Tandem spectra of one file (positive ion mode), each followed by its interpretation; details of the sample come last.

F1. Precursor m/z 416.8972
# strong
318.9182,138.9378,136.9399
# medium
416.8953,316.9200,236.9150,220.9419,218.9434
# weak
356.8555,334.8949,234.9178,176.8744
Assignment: Reads as inorganic or metal-containing ion. Retention 0.4 min.

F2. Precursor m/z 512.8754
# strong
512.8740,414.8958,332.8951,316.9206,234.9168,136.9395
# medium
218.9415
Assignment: Reads as inorganic or metal-containing ion. Retention 0.4 min.

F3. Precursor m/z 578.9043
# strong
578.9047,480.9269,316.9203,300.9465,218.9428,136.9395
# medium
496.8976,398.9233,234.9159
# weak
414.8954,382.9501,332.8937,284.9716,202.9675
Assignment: Reads as inorganic or metal-containing ion. Retention 0.4 min.

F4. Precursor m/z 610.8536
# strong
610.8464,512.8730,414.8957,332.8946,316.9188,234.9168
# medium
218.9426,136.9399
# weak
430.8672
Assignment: Reads as inorganic or metal-containing ion. Retention 0.4 min.

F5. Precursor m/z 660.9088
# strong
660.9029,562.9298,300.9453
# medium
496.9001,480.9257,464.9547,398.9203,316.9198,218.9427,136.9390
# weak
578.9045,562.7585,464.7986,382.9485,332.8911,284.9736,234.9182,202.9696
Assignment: Reads as inorganic or metal-containing ion. Retention 0.4 min.

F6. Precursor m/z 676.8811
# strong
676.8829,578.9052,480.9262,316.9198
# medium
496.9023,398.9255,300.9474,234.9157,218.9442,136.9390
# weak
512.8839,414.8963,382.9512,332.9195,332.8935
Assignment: Reads as inorganic or metal-containing ion. Retention 0.4 min.

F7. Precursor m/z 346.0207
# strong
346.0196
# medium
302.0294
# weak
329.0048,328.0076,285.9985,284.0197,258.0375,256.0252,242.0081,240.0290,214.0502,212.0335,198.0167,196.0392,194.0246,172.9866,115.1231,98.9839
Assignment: Reads as metal adduct ion. Retention 0.5 min.

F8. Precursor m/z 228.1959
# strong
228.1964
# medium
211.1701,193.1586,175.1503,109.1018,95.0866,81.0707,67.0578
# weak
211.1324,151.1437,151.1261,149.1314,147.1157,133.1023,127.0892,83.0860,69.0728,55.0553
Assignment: The ion is C13H26NO2+. Likely class: Fatty Acyls. Retention 0.5 min.
Peak assignments: 55.0553: C4H7+; 81.0707: C6H9+; 83.0860: C6H11+; 95.0866: C7H11+; 109.1018: C8H13+; 133.1023: C10H13+ (C3H13NO2 lost); 193.1586: C13H21O+ (H2O + NH3 lost); 211.1701: C13H23O2+ (NH3 lost); 228.1964: C13H26NO2+ precursor

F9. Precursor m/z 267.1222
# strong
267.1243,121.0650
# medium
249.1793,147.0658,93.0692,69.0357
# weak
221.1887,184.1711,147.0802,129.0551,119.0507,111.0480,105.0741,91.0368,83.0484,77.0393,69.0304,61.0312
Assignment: Ion formula probably C14H19O5+. A better scan would help confirm this. Retention 0.5 min.
Peak assignments: 77.0393: C6H5+; 83.0484: C5H7O+; 93.0692: C7H9+; 119.0507: C8H7O+; 121.0650: C8H9O+; 129.0551: C6H9O3+; 147.0658: C6H11O4+; 147.0802: C10H11O+; 267.1243: C14H19O5+ precursor

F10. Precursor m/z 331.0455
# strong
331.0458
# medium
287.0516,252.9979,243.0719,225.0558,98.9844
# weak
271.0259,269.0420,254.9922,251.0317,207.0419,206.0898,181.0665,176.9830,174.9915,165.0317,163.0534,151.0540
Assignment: Likely calcium adduct ion: CaC10H15N2O8+. A better scan would help confirm this. Retention 0.5 min.

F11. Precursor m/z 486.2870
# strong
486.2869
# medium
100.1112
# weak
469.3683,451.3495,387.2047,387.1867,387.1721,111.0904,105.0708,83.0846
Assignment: By mass alone: 105.0708 C8H9+, 100.1112 C6H14N+, 83.0846 C6H11+. Retention 0.6 min.

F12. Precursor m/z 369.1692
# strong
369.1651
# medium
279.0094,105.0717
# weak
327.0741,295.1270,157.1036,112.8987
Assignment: Ion formula probably C22H25O5+. A better scan would help confirm this. Retention 0.6 min.

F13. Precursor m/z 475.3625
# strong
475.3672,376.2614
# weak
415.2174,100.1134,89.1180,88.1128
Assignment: By mass alone: 100.1134 C6H14N+, 88.1128 C5H14N+. Retention 0.6 min.

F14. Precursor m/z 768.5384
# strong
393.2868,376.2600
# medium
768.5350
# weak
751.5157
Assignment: Ion formula probably C42H70N7O6+. This ion alone may not settle the call. Retention 0.6 min.
Peak assignments: 376.2600: C21H34N3O3+; 393.2868: C21H37N4O3+; 751.5157: C42H67N6O6+ (NH3 lost); 768.5350: C42H70N7O6+ precursor

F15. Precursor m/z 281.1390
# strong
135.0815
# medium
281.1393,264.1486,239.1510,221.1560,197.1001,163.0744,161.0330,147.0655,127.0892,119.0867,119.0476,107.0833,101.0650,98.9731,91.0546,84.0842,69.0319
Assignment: C15H21O5+; most likely C15H20O5 as [M+H]+. No structure assigned. Retention 0.6 min.

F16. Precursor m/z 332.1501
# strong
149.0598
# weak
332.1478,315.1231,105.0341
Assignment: Likely Diethylene glycol dibenzoate, O=C(OCCOCCOC(=O)c1ccccc1)c1ccccc1 (C18H18O5, [M+NH4]+). Likely class: Benzene and substituted derivatives. Retention 0.7 min.
Chance of each structure for C18H18O5 [M+NH4]+: Diethylene glycol dibenzoate, O=C(OCCOCCOC(=O)c1ccccc1)c1ccccc1 0.87; none of these 0.13
Peak assignments: 105.0341: C7H5O+ benzoyl; 149.0598: C9H9O2+; 315.1231: C18H19O5+ (NH3 lost); 332.1478: C18H22NO5+ precursor

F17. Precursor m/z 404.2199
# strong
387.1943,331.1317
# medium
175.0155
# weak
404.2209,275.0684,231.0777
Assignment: Reads as metal adduct ion. Retention 0.7 min.

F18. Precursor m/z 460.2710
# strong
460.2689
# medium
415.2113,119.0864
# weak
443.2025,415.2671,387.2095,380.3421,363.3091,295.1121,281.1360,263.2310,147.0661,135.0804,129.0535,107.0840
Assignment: Losses from the precursor: C2H7N to 415.2113. By mass alone: 119.0864 C9H11+. Retention 0.7 min.

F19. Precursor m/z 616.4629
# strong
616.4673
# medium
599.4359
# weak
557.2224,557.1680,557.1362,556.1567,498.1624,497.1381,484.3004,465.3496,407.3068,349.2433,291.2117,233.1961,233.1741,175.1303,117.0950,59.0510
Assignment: Ion formula probably C30H66NO11+. A better scan would help confirm this. Retention 0.7 min.

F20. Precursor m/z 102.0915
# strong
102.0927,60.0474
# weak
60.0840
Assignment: Ion formula probably C5H12NO+. Much of the strong signal is not assigned to this ion. Retention 0.8 min.

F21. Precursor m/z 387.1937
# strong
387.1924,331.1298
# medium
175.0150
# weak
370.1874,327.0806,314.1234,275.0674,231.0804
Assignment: Ion formula probably C21H27N2O5+. A better scan would help confirm this. Retention 0.8 min.
Peak assignments: 275.0674: C13H11N2O5+; 331.1298: C17H19N2O5+ (C4H8 lost); 387.1924: C21H27N2O5+ precursor

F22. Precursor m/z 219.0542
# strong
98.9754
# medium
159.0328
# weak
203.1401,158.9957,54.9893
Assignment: Reads as metal adduct ion. Retention 0.8 min.

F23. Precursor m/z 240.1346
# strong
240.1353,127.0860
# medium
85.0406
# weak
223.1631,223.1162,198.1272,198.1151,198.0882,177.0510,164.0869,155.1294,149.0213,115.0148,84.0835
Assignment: Ion formula probably C11H18N3O3+. Retention 0.8 min.
Peak assignments: 85.0406: C3H5N2O+; 115.0148: C3H3N2O3+; 127.0860: C6H11N2O+; 198.0882: C8H12N3O3+ (C3H6 lost); 240.1353: C11H18N3O3+ precursor

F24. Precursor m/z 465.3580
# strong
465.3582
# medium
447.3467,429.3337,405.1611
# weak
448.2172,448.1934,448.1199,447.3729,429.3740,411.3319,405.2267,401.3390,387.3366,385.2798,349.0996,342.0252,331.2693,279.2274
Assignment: Ion formula probably C28H49O5+. Retention 0.9 min.

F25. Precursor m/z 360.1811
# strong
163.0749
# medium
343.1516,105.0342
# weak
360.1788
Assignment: Tentatively Di(propylene glycol) dibenzoate, CC(COCC(C)OC(=O)c1ccccc1)OC(=O)c1ccccc1 or a related isomer (C20H22O5, [M+NH4]+). Retention 0.9 min.
Chance of each structure for C20H22O5 [M+NH4]+: Di(propylene glycol) dibenzoate, CC(COCC(C)OC(=O)c1ccccc1)OC(=O)c1ccccc1 0.40; 3-(3-benzoyloxypropoxy)propyl benzoate, O=C(OCCCOCCCOC(=O)c1ccccc1)c1ccccc1 0.08; 2-(2-benzoyloxypropoxy)propyl benzoate, CC(COC(=O)c1ccccc1)OCC(C)OC(=O)c1ccccc1 0.04; 2-(1-benzoyloxypropan-2-yloxy)propyl benzoate, CC(COC(=O)c1ccccc1)OC(C)COC(=O)c1ccccc1 0.03; none of these 0.45
Peak assignments: 105.0342: C7H5O+; 163.0749: C10H11O2+; 360.1788: C20H26NO5+ precursor

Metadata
Source: Homo sapiens
Material: plasma
Title: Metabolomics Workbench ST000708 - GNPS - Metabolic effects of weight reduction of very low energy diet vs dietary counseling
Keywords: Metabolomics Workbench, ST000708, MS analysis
